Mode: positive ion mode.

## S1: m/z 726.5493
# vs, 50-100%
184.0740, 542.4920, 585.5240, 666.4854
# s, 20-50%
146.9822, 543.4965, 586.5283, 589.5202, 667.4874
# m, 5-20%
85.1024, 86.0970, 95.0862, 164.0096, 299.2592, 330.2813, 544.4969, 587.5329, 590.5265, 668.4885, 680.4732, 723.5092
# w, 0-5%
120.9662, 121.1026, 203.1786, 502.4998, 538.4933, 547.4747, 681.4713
Small ions: 95.0862 C7H11+, 86.0970 C5H12N+, 85.1024 C6H13+. Retention time: 466 s.

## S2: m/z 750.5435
# vs, 50-100%
184.0740 [C5H15NO4P+], 359.2605 [C23H35O3+], 387.2912 [C25H39O3+], 483.2963, 563.5046 [C36H67O4+], 611.5400 [C41H71O3+]
# s, 20-50%
120.9663, 164.0091, 392.2920 [C20H43NO4P+], 564.5069, 612.5385 [C40H70NO3+], 748.5240
# m, 5-20%
95.0861 [C7H11+], 97.1025 [C7H13+], 121.1011 [C9H13+], 131.0865 [C10H11+], 133.0997, 146.9798, 149.1328 [C11H17+], 207.9994, 307.3014 [C21H39O+], 360.2631, 364.2602 [C18H39NO4P+], 388.2942, 484.3015, 609.5217, 705.4852 [C41H70O7P+ loss of C2H7N], 706.4946 [C41H71O7P+•]
Best ion formula, uncertain: C43H77NO7P+. Class: Glycerophospholipids. Estimated probability 0.59. Retention time: 480 s.

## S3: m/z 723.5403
# vs, 50-100%
184.0742, 337.2752, 540.4774, 542.4914, 664.4708 [C36H68NNaO6P+ loss of C3H9N], 666.4826 [C36H70NNaO6P+ loss of C3H7N]
# s, 20-50%
146.9828 [C2H5NaO4P+], 164.0091 [C2H8NNaO4P+], 338.2779, 339.2897, 535.4733, 536.4780, 537.4877, 541.4797, 585.4945, 585.5217, 586.5183, 665.4725, 679.4705, 684.4956, 723.5407 [C39H77N2NaO6P+ precursor]
# m, 5-20%
120.9664, 279.2704 [C19H35O+], 299.2592, 390.2777, 543.4944, 587.5251, 667.4885
Likely formula C39H77N2O6P ([M+Na]+, ion C39H77N2NaO6P+). Estimated probability 0.76. Retention time: 487 s.

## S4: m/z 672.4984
# vs, 50-100%
184.0742 [C5H15NO4P+], 311.2592 [C19H35O3+], 535.4739 [C34H63O4+]
# m, 5-20%
135.1169 [C10H15+], 264.2699 [C18H34N+], 280.2647 [C18H34NO+], 312.2630, 337.2753 [C21H37O3+], 362.2484, 536.4778
# w, 0-5%
83.0855, 93.0708, 95.0859 [C7H11+], 109.1013, 121.1019, 123.1169, 125.0013, 137.1335, 151.1482, 219.2106, 225.2207, 237.2235 [C16H29O+], 283.2265, 297.2430 [C18H33O3+], 313.2693, 325.2757 [C20H37O3+], 531.4793 [C35H63O3+], 532.4792
Best ion formula, uncertain: C37H71NO7P+. Class: Glycerophospholipids. Estimated probability 0.76. Retention time: 504 s.

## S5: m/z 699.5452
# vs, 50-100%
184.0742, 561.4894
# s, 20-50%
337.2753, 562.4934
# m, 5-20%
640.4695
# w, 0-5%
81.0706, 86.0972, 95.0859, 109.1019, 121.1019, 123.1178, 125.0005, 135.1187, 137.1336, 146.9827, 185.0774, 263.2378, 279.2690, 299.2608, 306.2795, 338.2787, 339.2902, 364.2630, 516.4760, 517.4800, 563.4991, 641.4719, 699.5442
Best ion formula, uncertain: C39H76N2O6P+. Retention time: 511 s.

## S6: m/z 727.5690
# vs, 50-100%
363.2914, 544.5088, 668.5011 [C36H72NNaO6P+ loss of C3H9N]
# s, 20-50%
146.9824 [C2H5NaO4P+], 184.0743, 337.2750, 364.2933, 545.5134, 587.5062, 669.5043, 727.5743 [C39H81N2NaO6P+ precursor]
# m, 5-20%
81.0708 [C6H9+], 86.0971 [C5H12N+], 95.0863 [C7H11+], 109.1018 [C8H13+], 121.1022 [C9H13+], 266.2866 [C18H36N+], 279.2696 [C19H35O+], 338.2788, 339.2920, 364.2659, 390.2788, 522.5273 [C34H68NO2+], 585.5251, 588.5098, 589.5187, 670.5070
# w, 0-5%
135.1176 [C10H15+]
Likely formula C39H81N2O6P ([M+Na]+, ion C39H81N2NaO6P+). A better scan would help confirm this. Estimated probability 0.81. Retention time: 535 s.

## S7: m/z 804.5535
# vs, 50-100%
146.9824 [C2H5NaO4P+], 621.4883, 745.4806 [C41H71NaO8P+ loss of C3H9N], 804.5538 [C44H80NNaO8P+ precursor]
# s, 20-50%
184.0743, 599.5069, 622.4919, 746.4835
# m, 5-20%
86.0969 [C5H12N+], 465.2407, 600.5085, 623.4991, 747.4905
# w, 0-5%
95.0863, 109.1023, 123.1162, 147.9867, 164.9927, 185.0780, 263.2402, 284.0005, 466.2437, 502.3323, 522.5272, 524.3127, 601.5138, 624.5004, 748.4943
A weak lead: PC 36:4, C44H80NO8P, [M+Na]+. Estimated probability 0.52. Retention time: 538 s.

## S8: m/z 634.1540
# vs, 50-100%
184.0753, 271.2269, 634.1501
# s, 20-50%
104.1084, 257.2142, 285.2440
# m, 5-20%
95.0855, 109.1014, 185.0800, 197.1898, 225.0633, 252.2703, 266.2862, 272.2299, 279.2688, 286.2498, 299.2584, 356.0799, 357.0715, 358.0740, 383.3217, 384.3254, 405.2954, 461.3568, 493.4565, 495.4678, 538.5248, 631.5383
Small ions: 109.1014 C8H13+, 104.1084 C5H14NO+, 95.0855 C7H11+. Possible markers: 104.1084 (choline). Retention time: 539 s.

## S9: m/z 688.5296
# vs, 50-100%
184.0742 [C5H15NO4P+], 549.4900 [C35H65O4+]
# s, 20-50%
164.0091, 325.2752 [C20H37O3+], 339.2907 [C21H39O3+]
# m, 5-20%
120.9668, 185.0778, 311.2588 [C19H35O3+], 326.2785, 340.2956, 364.2635, 523.4731 [C33H63O4+], 524.4768, 545.4571 [C35H61O4+], 547.5115 [C36H67O3+], 550.4951, 551.5007, 643.4322, 686.4742
# w, 0-5%
95.0858 [C7H11+], 109.1017 [C8H13+], 121.1022 [C9H13+], 135.1183, 265.2529 [C18H33O+], 266.2866, 279.2703, 350.2480, 546.4595
Best ion formula, uncertain: C38H75NO7P+. Class: Glycerophospholipids. Estimated probability 0.86. Retention time: 542 s.

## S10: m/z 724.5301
# vs, 50-100%
184.0741 [C5H15NO4P+], 337.2758 [C21H37O3+], 668.5016 [C38H71NO6P+ loss of C3H4O]
# s, 20-50%
146.9825, 338.2788, 363.2901 [C23H39O3+], 544.5088 [C36H66NO2+], 583.5096 [C39H67O3+]
# m, 5-20%
85.1020 [C6H13+], 86.0971 [C5H12N+], 95.0872, 109.1018 [C8H13+], 120.9665, 164.0094, 185.0780, 339.2863, 364.2657 [C25H34NO+], 364.2923, 388.2628, 522.5266 [C34H68NO2+], 545.5103, 584.5126, 585.5204, 587.5070 [C38H67O4+], 669.5045, 681.4862 [C39H70O7P+ loss of C2H5N], 724.5277 [C41H75NO7P+ precursor]
# w, 0-5%
580.5598
Best ion formula, uncertain: C41H75NO7P+. Class: Glycerophospholipids. Estimated probability 0.89. Retention time: 545 s.

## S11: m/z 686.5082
# vs, 50-100%
549.4897 [C35H65O4+]
# m, 5-20%
184.0741 [C5H15NO4P+], 311.2596 [C19H35O3+], 325.2755 [C20H37O3+], 550.4935
# w, 0-5%
83.0860, 95.0863, 97.1019, 109.1020, 121.1016, 123.1171, 135.1176, 137.1331, 149.1332, 164.0093, 211.2072, 219.2105, 237.2225, 239.2374, 265.2541, 280.2643, 282.2804, 308.2973, 312.2636, 313.2751, 326.2789, 339.2909, 364.2629
A weak lead: PE 33:1, C38H74NO8P, [M+H-H2O]+. Estimated probability 0.51. Retention time: 551 s.

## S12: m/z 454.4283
# vs, 50-100%
138.1283 [C9H16N+], 166.1230 [C10H16NO+], 184.1338 [C10H18NO2+], 270.3182 [C18H40N+]
# s, 20-50%
268.2997 [C18H38N+], 271.3219, 408.4224 [C27H54NO+ loss of CH2O2]
# m, 5-20%
71.0875, 85.1021 [C6H13+], 121.1036, 139.1319, 167.1260, 409.4240, 410.4320, 436.4209, 437.4162
# w, 0-5%
123.1192, 185.1376, 438.4130
[M+H]+ of C28H55NO3; a weak lead is 10-(octadecylamino)-10-oxodecanoic acid, CCCCCCCCCCCCCCCCCCNC(=O)CCCCCCCCC(=O)O or something close to it. Estimated probability 0.69. Retention time: 552 s.
Ranked candidates for C28H55NO3 [M+H]+: 69% 10-(octadecylamino)-10-oxodecanoic acid, CCCCCCCCCCCCCCCCCCNC(=O)CCCCCCCCC(=O)O; 31% none of these

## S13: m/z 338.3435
# vs, 50-100%
83.0862 [C6H11+], 95.0866 [C7H11+], 97.1017 [C7H13+], 100.0765 [C5H10NO+], 107.0865 [C8H11+], 109.1019 [C8H13+], 114.0923 [C6H12NO+], 121.1018 [C9H13+], 135.1173 [C10H15+], 149.1337 [C11H17+], 338.3421 [C22H44NO+ precursor]
# s, 20-50%
69.0711 [C5H9+], 79.0550 [C6H7+], 81.0709 [C6H9+], 86.0611 [C4H8NO+], 93.0710 [C7H9+], 97.0655 [C6H9O+], 111.0809 [C7H11O+], 111.1177 [C8H15+], 125.0968 [C8H13O+], 128.1090, 139.1131 [C9H15O+], 142.1238 [C8H16NO+], 163.1475, 177.1648 [C13H21+], 296.3352, 303.3058 [C22H39+ loss of H2O + NH3], 321.3170 [C22H41O+ loss of NH3]
Likely formula C22H43NO ([M+H]+, ion C22H44NO+). Estimated probability 0.96. Retention time: 555 s.

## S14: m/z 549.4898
# vs, 50-100%
549.4884 [C35H65O4+ precursor]
# m, 5-20%
81.0697 [C6H9+], 83.0872, 95.0868 [C7H11+], 97.1007 [C7H13+], 98.1049, 109.1016 [C8H13+], 111.1173 [C8H15+], 121.1034, 123.1188, 135.1174 [C10H15+], 137.1336 [C10H17+], 149.1317, 151.1486 [C11H19+], 163.1485 [C12H19+], 237.2218 [C16H29O+], 239.2384 [C16H31O+], 298.3504, 299.3539, 547.5675
# w, 0-5%
107.0883, 240.2419, 546.4814
Composition C35H65O4+; not identified further. Estimated probability 1.00. Retention time: 556 s.

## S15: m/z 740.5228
# vs, 50-100%
184.0741, 603.5370
# s, 20-50%
164.0091 [C2H8NNaO4P+], 604.5399
# m, 5-20%
120.9667, 265.2539 [C18H33O+], 308.2966 [C20H38NO+], 339.2911 [C21H39O3+], 575.5065, 577.5194, 597.4876, 599.5023 [C37H68NaO4+], 695.4625 [C37H69NaO8P+ loss of C2H7N], 697.4810 [C37H71NaO8P+ loss of C2H5N], 738.5066, 740.5218 [C39H76NNaO8P+ precursor]
# w, 0-5%
109.1026, 111.1173, 121.1020, 135.1181, 185.0773, 247.2432, 576.5096, 578.5247, 598.4895, 600.5053, 696.4723, 698.4852
Best ion formula, uncertain: C39H76NNaO8P+. This ion alone may not settle the call. Estimated probability 0.83. Retention time: 569 s.

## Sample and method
Organism: Homo sapiens
MS platform: maXis
Extract: methanol
Material: saliva
Time: time point 9
Title: SEED - Saliva Metabolomics
MassIVE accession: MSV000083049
